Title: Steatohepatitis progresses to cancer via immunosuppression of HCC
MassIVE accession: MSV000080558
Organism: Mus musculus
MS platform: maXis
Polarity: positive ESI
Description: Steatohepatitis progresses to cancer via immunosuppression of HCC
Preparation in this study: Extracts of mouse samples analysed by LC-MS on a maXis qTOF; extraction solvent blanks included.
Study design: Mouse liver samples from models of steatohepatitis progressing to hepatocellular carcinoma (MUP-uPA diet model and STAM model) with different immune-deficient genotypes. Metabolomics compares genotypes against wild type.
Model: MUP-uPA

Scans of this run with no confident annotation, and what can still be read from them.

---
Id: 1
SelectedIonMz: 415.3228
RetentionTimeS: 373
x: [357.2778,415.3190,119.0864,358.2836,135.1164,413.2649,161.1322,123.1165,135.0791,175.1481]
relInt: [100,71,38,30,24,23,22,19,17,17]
label: ["C24H37O2+ (C3H6O lost)","C27H43O3+ precursor","C9H11+",null,"C10H15+",null,"C12H17+","C9H15+","C9H11O+","C13H19+"]
Call: Best ion formula, uncertain: C27H43O3+. A better scan would help confirm this. (p = 0.88)

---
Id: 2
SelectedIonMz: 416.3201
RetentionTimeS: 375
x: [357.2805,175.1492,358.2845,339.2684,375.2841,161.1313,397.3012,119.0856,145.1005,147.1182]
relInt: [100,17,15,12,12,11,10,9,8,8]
label: ["C24H37O2+ (C2H5NO lost)","C13H19+",null,"C24H35O+ (C2H7NO2 lost)",null,"C12H17+",null,"C9H11+","C11H13+","C11H15+"]
Call: Best ion formula, uncertain: C26H42NO3+. A better scan would help confirm this. (p = 0.78)

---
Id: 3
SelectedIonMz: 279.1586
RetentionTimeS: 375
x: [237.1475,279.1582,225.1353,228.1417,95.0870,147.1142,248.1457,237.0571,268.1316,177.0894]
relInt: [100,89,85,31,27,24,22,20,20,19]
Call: Best ion formula, uncertain: C14H24NaO4+. This ion alone may not settle the call.

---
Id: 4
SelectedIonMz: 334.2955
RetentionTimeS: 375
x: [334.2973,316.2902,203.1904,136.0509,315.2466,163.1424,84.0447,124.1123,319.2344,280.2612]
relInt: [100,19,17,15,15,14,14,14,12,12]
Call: Best ion formula, uncertain: C18H40NO4+. A better scan would help confirm this.

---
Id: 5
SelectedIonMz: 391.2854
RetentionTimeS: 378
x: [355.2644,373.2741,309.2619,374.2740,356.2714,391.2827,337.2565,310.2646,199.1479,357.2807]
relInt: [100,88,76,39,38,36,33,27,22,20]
label: ["C24H35O2+ (2 H2O lost)","C24H37O3+ (H2O lost)",null,null,null,"C24H39O4+ precursor",null,null,"C15H19+",null]
Call: [M+H]+ of C24H38O4; best candidate, uncertain: 12-Ketolithocholic acid, CC(CCC(=O)O)C1CCC2C3CCC4CC(O)CCC4(C)C3CC(=O)C12C. Likely class: Steroids and steroid derivatives. (p = 0.51).
Possible structures for C24H38O4 [M+H]+ (probability): 51% 12-Ketolithocholic acid, CC(CCC(=O)O)C1CCC2C3CCC4CC(O)CCC4(C)C3CC(=O)C12C | 7% CC(CCC(=O)O)C1CCC2C3CCC4CCCCC4(C)C3C(=O)C(O)C12C | 4% 3beta-Hydroxy-11-oxo-5beta-cholan-24-oic Acid, CC(CCC(=O)O)C1CCC2C3CCC4CC(O)CCC4(C)C3C(=O)CC12C | 4% 3a,7k-chenodeoxy-cholic-acid, CC(CCC(=O)O)C1CCC2C3C(=O)CC4CC(O)CCC4(C)C3CCC12C | 4% 7beta-Hydroxy-12-oxo-5beta-cholan-24-oic Acid, CC(CCC(=O)O)C1CCC2C3C(O)CC4CCCCC4(C)C3CC(=O)C12C | 30% none of these

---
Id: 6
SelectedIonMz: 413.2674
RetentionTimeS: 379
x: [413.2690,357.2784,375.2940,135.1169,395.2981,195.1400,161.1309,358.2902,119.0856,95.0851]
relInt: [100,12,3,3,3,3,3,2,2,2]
label: ["C24H38NaO4+ precursor",null,null,"C10H15+",null,null,null,null,"C9H11+","C7H11+"]
Call: C24H38NaO4+; most likely C24H38O4 as [M+Na]+. No structure assigned. A better scan would help confirm this. (p = 0.71).
Possible structures for C24H38O4 [M+Na]+ (probability): 34% Apocholic acid, CC(CCC(=O)O)C1CCC2=C3CCC4CC(O)CCC4(C)C3CC(O)C21C | 66% none of these

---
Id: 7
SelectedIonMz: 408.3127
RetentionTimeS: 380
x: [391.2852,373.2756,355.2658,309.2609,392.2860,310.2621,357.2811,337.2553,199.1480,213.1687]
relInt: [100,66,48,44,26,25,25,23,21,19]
label: ["C24H39O4+ (NH3 lost)","C24H37O3+ (H2O + NH3 lost)","C24H35O2+ (2 H2O + NH3 lost)",null,null,null,null,"C24H33O+ (H9NO3 lost)","C15H19+",null]
Call: [M+NH4]+ of C24H38O4; probably 12-Ketolithocholic acid, CC(CCC(=O)O)C1CCC2C3CCC4CC(O)CCC4(C)C3CC(=O)C12C or a near isomer. Likely class: Steroids and steroid derivatives. (p = 0.78).
Possible structures for C24H38O4 [M+NH4]+ (probability): 46% 12-Ketolithocholic acid, CC(CCC(=O)O)C1CCC2C3CCC4CC(O)CCC4(C)C3CC(=O)C12C | 7% 3a,7k-chenodeoxy-cholic-acid, CC(CCC(=O)O)C1CCC2C3C(=O)CC4CC(O)CCC4(C)C3CCC12C | 4% 3beta-Hydroxy-11-oxo-5beta-cholan-24-oic Acid, CC(CCC(=O)O)C1CCC2C3CCC4CC(O)CCC4(C)C3C(=O)CC12C | 3% CC(CCC(=O)O)C1CCC2C3CCC4CCCCC4(C)C3C(=O)C(O)C12C | 40% none of these

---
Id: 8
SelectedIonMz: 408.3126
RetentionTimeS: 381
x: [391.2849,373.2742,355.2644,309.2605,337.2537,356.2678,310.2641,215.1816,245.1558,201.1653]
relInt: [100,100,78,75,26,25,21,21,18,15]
label: ["C24H39O4+ (NH3 lost)","C24H37O3+ (H2O + NH3 lost)","C24H35O2+ (2 H2O + NH3 lost)","C23H33+ (CH9NO4 lost)","C24H33O+ (H9NO3 lost)",null,null,null,null,"C15H21+"]
Call: [M+NH4]+ of C24H38O4; best candidate, uncertain: 12-Ketolithocholic acid, CC(CCC(=O)O)C1CCC2C3CCC4CC(O)CCC4(C)C3CC(=O)C12C. Likely class: Steroids and steroid derivatives. (p = 0.56).
Possible structures for C24H38O4 [M+NH4]+ (probability): 56% 12-Ketolithocholic acid, CC(CCC(=O)O)C1CCC2C3CCC4CC(O)CCC4(C)C3CC(=O)C12C | 7% 7beta-Hydroxy-12-oxo-5beta-cholan-24-oic Acid, CC(CCC(=O)O)C1CCC2C3C(O)CC4CCCCC4(C)C3CC(=O)C12C | 6% 3a,7k-chenodeoxy-cholic-acid, CC(CCC(=O)O)C1CCC2C3C(=O)CC4CC(O)CCC4(C)C3CCC12C | 31% none of these

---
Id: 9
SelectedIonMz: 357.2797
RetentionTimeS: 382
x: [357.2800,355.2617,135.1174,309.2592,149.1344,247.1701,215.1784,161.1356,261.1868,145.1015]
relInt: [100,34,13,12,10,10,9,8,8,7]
label: ["C24H37O2+ precursor",null,"C10H15+","C23H33+ (CH4O2 lost)",null,"C16H23O2+","C16H23+",null,"C17H25O2+ (C7H12 lost)","C11H13+"]
Call: The ion is C24H37O2+. Likely class: Steroids and steroid derivatives. (p = 0.98)

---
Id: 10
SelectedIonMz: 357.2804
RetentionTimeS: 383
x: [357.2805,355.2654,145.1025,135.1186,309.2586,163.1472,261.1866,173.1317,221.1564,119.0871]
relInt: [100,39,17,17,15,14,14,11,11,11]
label: ["C24H37O2+ precursor",null,"C11H13+",null,"C23H33+ (CH4O2 lost)","C12H19+","C17H25O2+ (C7H12 lost)","C13H17+",null,"C9H11+"]
Call: Best ion formula, uncertain: C24H37O2+. (p = 0.86)

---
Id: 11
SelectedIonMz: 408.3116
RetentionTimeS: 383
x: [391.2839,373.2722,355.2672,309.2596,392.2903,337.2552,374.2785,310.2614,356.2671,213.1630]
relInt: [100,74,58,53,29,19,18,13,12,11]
label: ["C24H39O4+ (NH3 lost)","C24H37O3+ (H2O + NH3 lost)",null,"C23H33+ (CH9NO4 lost)",null,"C24H33O+ (H9NO3 lost)",null,null,null,"C16H21+"]
Call: [M+NH4]+ of C24H38O4; probably 12-Ketolithocholic acid, CC(CCC(=O)O)C1CCC2C3CCC4CC(O)CCC4(C)C3CC(=O)C12C or a near isomer. Likely class: Steroids and steroid derivatives. (p = 0.78).
Possible structures for C24H38O4 [M+NH4]+ (probability): 46% 12-Ketolithocholic acid, CC(CCC(=O)O)C1CCC2C3CCC4CC(O)CCC4(C)C3CC(=O)C12C | 7% 3a,7k-chenodeoxy-cholic-acid, CC(CCC(=O)O)C1CCC2C3C(=O)CC4CC(O)CCC4(C)C3CCC12C | 4% 3beta-Hydroxy-11-oxo-5beta-cholan-24-oic Acid, CC(CCC(=O)O)C1CCC2C3CCC4CC(O)CCC4(C)C3C(=O)CC12C | 3% CC(CCC(=O)O)C1CCC2C3CCC4CCCCC4(C)C3C(=O)C(O)C12C | 40% none of these

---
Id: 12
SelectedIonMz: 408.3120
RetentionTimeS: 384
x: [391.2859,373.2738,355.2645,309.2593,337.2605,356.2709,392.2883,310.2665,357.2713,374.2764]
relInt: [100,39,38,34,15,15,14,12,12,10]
label: ["C24H39O4+ (NH3 lost)","C24H37O3+ (H2O + NH3 lost)","C24H35O2+ (2 H2O + NH3 lost)","C23H33+ (CH9NO4 lost)",null,null,null,null,null,null]
Call: [M+NH4]+ of C24H38O4; a weak lead is 12-Ketolithocholic acid, CC(CCC(=O)O)C1CCC2C3CCC4CC(O)CCC4(C)C3CC(=O)C12C or something close to it. Likely class: Steroids and steroid derivatives. (p = 0.56).
Possible structures for C24H38O4 [M+NH4]+ (probability): 7% 12-Ketolithocholic acid, CC(CCC(=O)O)C1CCC2C3CCC4CC(O)CCC4(C)C3CC(=O)C12C | 4% 3beta-Hydroxy-11-oxo-5beta-cholan-24-oic Acid, CC(CCC(=O)O)C1CCC2C3CCC4CC(O)CCC4(C)C3C(=O)CC12C | 3% CC(CCC(=O)O)C1CCC2C3CCC4CCCCC4(C)C3C(=O)C(O)C12C | 86% none of these

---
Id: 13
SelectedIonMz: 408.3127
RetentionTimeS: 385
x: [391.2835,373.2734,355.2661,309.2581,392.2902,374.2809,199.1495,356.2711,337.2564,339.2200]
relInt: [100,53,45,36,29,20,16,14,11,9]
label: ["C24H39O4+ (NH3 lost)","C24H37O3+ (H2O + NH3 lost)","C24H35O2+ (2 H2O + NH3 lost)","C23H33+ (CH9NO4 lost)",null,null,"C15H19+",null,null,null]
Call: [M+NH4]+ of C24H38O4; probably 12-Ketolithocholic acid, CC(CCC(=O)O)C1CCC2C3CCC4CC(O)CCC4(C)C3CC(=O)C12C or a near isomer. Likely class: Steroids and steroid derivatives. (p = 0.79).
Possible structures for C24H38O4 [M+NH4]+ (probability): 47% 12-Ketolithocholic acid, CC(CCC(=O)O)C1CCC2C3CCC4CC(O)CCC4(C)C3CC(=O)C12C | 7% 3a,7k-chenodeoxy-cholic-acid, CC(CCC(=O)O)C1CCC2C3C(=O)CC4CC(O)CCC4(C)C3CCC12C | 4% 3beta-Hydroxy-11-oxo-5beta-cholan-24-oic Acid, CC(CCC(=O)O)C1CCC2C3CCC4CC(O)CCC4(C)C3C(=O)CC12C | 3% CC(CCC(=O)O)C1CCC2C3CCC4CCCCC4(C)C3C(=O)C(O)C12C | 39% none of these

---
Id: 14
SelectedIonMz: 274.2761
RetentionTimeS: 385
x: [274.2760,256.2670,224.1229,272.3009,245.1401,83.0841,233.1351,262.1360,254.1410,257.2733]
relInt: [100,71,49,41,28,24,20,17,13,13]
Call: The ion is C16H36NO2+. A better scan would help confirm this. Much of the strong signal is not assigned to this ion.

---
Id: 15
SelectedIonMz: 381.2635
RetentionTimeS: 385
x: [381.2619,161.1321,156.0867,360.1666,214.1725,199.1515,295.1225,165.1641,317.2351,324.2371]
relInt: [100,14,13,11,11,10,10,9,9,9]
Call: Best ion formula, uncertain: C22H37O5+. A better scan would help confirm this.

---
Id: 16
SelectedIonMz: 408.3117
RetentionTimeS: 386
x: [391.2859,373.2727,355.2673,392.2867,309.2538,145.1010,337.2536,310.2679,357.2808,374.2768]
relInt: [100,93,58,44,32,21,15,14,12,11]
label: ["C24H39O4+ (NH3 lost)","C24H37O3+ (H2O + NH3 lost)",null,null,null,"C11H13+","C24H33O+ (H9NO3 lost)",null,null,null]
Call: [M+NH4]+ of C24H38O4; best candidate, uncertain: 12-Ketolithocholic acid, CC(CCC(=O)O)C1CCC2C3CCC4CC(O)CCC4(C)C3CC(=O)C12C. Likely class: Steroids and steroid derivatives. A better scan would help confirm this. (p = 0.50).
Possible structures for C24H38O4 [M+NH4]+ (probability): 50% 12-Ketolithocholic acid, CC(CCC(=O)O)C1CCC2C3CCC4CC(O)CCC4(C)C3CC(=O)C12C | 8% 7beta-Hydroxy-12-oxo-5beta-cholan-24-oic Acid, CC(CCC(=O)O)C1CCC2C3C(O)CC4CCCCC4(C)C3CC(=O)C12C | 6% 3a,7k-chenodeoxy-cholic-acid, CC(CCC(=O)O)C1CCC2C3C(=O)CC4CC(O)CCC4(C)C3CCC12C | 6% 3beta-Hydroxy-11-oxo-5beta-cholan-24-oic Acid, CC(CCC(=O)O)C1CCC2C3CCC4CC(O)CCC4(C)C3C(=O)CC12C | 30% none of these

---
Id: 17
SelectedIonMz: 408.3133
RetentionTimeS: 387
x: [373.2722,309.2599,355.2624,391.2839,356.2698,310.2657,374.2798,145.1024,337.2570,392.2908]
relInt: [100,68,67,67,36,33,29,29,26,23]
label: ["C24H37O3+ (H2O + NH3 lost)","C23H33+ (CH9NO4 lost)","C24H35O2+ (2 H2O + NH3 lost)","C24H39O4+ (NH3 lost)",null,null,null,"C11H13+",null,null]
Call: [M+NH4]+ of C24H38O4; best candidate, uncertain: 12-Ketolithocholic acid, CC(CCC(=O)O)C1CCC2C3CCC4CC(O)CCC4(C)C3CC(=O)C12C. Likely class: Steroids and steroid derivatives. (p = 0.54).
Possible structures for C24H38O4 [M+NH4]+ (probability): 54% 12-Ketolithocholic acid, CC(CCC(=O)O)C1CCC2C3CCC4CC(O)CCC4(C)C3CC(=O)C12C | 9% 7beta-Hydroxy-12-oxo-5beta-cholan-24-oic Acid, CC(CCC(=O)O)C1CCC2C3C(O)CC4CCCCC4(C)C3CC(=O)C12C | 6% 3a,7k-chenodeoxy-cholic-acid, CC(CCC(=O)O)C1CCC2C3C(=O)CC4CC(O)CCC4(C)C3CCC12C | 6% 3beta-Hydroxy-11-oxo-5beta-cholan-24-oic Acid, CC(CCC(=O)O)C1CCC2C3CCC4CC(O)CCC4(C)C3C(=O)CC12C | 25% none of these

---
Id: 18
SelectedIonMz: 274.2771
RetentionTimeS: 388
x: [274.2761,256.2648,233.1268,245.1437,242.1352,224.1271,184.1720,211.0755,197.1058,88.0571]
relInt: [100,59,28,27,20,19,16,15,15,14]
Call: Best ion formula, uncertain: C16H36NO2+. A better scan would help confirm this. Much of the strong signal is not assigned to this ion.

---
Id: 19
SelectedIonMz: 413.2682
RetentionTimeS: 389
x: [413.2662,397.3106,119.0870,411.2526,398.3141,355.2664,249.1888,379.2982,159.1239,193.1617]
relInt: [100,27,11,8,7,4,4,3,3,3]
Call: Best ion formula, uncertain: C24H38NaO4+. A better scan would help confirm this.

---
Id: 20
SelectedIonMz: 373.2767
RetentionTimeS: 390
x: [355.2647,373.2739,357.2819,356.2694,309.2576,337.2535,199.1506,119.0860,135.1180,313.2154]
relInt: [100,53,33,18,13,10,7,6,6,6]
label: ["C24H35O2+ (H2O lost)","C24H37O3+ precursor",null,null,"C23H33+ (CH2O2 + H2O lost)","C24H33O+ (2 H2O lost)",null,"C9H11+","C10H15+","C21H29O2+ (C3H8O lost)"]
Call: Best ion formula, uncertain: C24H37O3+. Likely class: Steroids and steroid derivatives. May be an in-source fragment. (p = 0.82)

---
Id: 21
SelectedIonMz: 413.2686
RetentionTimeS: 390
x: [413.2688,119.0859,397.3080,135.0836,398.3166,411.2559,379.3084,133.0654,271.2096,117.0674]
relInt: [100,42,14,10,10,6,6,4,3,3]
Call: Best ion formula, uncertain: C24H38NaO4+. A better scan would help confirm this.

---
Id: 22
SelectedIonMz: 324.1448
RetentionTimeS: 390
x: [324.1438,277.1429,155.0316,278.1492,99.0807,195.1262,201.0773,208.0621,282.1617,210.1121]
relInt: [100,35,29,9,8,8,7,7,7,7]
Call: No confident formula. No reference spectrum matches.

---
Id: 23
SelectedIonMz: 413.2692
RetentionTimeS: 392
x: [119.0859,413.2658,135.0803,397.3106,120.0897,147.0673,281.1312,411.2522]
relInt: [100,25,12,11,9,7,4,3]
label: ["C9H11+","C24H38NaO4+ precursor","C9H11O+",null,null,null,null,null]
Call: [M+Na]+ of C24H38O4; a weak lead is 7alpha-hydroxy-3-oxo-5beta-cholan-24-oate, CC(CCC(=O)O)C1CCC2C3C(O)CC4CC(=O)CCC4(C)C3CCC12C or something close to it. (p = 0.54).
Possible structures for C24H38O4 [M+Na]+ (probability): 25% 7alpha-hydroxy-3-oxo-5beta-cholan-24-oate, CC(CCC(=O)O)C1CCC2C3C(O)CC4CC(=O)CCC4(C)C3CCC12C | 17% CC(CCC(=O)O)C1CCC2C3CC(=O)C4CC(O)CCC4(C)C3CCC12C | 13% Apocholic acid, CC(CCC(=O)O)C1CCC2=C3CCC4CC(O)CCC4(C)C3CC(O)C21C | 7% 3beta-Hydroxy-11-oxo-5beta-cholan-24-oic Acid, CC(CCC(=O)O)C1CCC2C3CCC4CC(O)CCC4(C)C3C(=O)CC12C | 38% none of these

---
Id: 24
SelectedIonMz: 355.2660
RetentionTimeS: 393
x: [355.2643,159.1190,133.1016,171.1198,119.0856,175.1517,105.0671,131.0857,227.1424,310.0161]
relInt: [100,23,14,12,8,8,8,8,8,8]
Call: The ion is C24H35O2+. A better scan would help confirm this.

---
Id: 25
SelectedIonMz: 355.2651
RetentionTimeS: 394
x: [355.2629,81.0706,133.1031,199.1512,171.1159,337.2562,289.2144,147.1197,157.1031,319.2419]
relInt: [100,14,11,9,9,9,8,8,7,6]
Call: The ion is C24H35O2+. A better scan would help confirm this.

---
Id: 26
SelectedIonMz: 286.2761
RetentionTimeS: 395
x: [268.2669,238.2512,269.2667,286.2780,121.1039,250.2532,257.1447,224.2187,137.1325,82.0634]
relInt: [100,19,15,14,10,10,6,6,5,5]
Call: The ion is C17H36NO2+. A better scan would help confirm this.

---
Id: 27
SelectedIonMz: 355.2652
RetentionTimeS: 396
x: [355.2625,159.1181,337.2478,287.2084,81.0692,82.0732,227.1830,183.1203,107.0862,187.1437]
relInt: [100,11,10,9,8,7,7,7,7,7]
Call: Best ion formula, uncertain: C24H35O2+. A better scan would help confirm this.

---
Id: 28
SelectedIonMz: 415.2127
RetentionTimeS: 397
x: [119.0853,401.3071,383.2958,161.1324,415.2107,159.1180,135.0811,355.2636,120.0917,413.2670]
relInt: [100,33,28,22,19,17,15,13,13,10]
label: ["C9H11+",null,null,"C12H17+","C24H31O6+ precursor","C12H15+","C9H11O+",null,null,null]
Call: C24H31O6+; most likely C24H30O6 as [M+H]+. No structure assigned. (p = 0.81).
Possible structures for C24H30O6 [M+H]+ (probability): 32% Austinoneol, C=C1C2(C)CC3=C(C)C4(C=CC(=O)OC4(C)C)CCC3(C)C1(C(=O)OC)C(=O)C2O | 68% none of these

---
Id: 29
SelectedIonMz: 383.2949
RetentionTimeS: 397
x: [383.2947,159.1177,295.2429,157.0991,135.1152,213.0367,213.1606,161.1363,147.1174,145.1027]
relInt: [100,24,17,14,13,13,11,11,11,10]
label: ["C26H39O2+ precursor","C12H15+","C22H31+ (C4H8O2 lost)",null,"C10H15+",null,null,null,"C11H15+","C11H13+"]
Call: Best ion formula, uncertain: C26H39O2+. (p = 0.86)

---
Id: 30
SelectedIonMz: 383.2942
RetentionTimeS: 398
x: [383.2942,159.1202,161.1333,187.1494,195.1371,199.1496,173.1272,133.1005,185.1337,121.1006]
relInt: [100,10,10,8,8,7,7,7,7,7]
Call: Best ion formula, uncertain: C26H39O2+.

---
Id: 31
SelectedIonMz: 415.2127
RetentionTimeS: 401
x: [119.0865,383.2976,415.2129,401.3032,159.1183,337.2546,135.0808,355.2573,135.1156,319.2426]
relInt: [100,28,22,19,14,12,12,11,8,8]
label: ["C9H11+",null,"C24H31O6+ precursor",null,"C12H15+",null,"C9H11O+",null,"C10H15+",null]
Call: Best ion formula, uncertain: C24H31O6+. (p = 0.82).
Possible structures for C24H30O6 [M+H]+ (probability): 10% Austinoneol, C=C1C2(C)CC3=C(C)C4(C=CC(=O)OC4(C)C)CCC3(C)C1(C(=O)OC)C(=O)C2O | 90% none of these

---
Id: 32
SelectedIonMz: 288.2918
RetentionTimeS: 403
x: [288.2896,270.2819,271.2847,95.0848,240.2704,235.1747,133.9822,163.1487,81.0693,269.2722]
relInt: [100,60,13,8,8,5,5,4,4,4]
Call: The ion is C17H38NO2+. A better scan would help confirm this.

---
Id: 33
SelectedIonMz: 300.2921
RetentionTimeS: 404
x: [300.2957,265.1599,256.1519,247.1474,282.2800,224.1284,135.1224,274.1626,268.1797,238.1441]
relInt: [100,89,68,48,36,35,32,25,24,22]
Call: Precursor loses H2O to 282.2800. No confident formula. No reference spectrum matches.

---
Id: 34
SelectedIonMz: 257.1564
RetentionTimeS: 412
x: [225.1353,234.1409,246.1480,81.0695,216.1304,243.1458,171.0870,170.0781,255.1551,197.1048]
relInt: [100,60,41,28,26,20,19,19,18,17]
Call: No confident formula. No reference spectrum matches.
